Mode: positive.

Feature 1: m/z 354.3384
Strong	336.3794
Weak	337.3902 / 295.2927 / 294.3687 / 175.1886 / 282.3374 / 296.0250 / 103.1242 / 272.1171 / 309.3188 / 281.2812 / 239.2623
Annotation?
Best ion formula, uncertain: C22H44NO2+. Some main peaks are unassigned, so the spectrum may be mixed. Eluted at 26.4 min.

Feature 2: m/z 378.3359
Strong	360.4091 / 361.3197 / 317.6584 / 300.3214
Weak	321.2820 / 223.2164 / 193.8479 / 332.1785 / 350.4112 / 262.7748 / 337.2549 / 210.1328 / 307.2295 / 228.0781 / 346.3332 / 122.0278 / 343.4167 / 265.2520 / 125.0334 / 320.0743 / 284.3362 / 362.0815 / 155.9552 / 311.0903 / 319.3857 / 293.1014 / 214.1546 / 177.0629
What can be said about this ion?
Best ion formula, uncertain: C22H45NNaO2+. This ion alone may not settle the call. Some main peaks are unassigned, so the spectrum may be mixed. Eluted at 26.5 min.

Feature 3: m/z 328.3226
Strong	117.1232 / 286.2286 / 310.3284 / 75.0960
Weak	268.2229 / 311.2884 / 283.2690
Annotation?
Ion formula C20H42NO2+; adduct and structure open. A better scan would help confirm this. Some main peaks are unassigned, so the spectrum may be mixed. Eluted at 26.5 min.

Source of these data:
Source: Homo sapiens
MS platform: LTQ Orbitrap Velos
Strain: HEK293T
Material: cells
Time: 48 h
Treatment: viral protein NSP11 plasmid
Dataset: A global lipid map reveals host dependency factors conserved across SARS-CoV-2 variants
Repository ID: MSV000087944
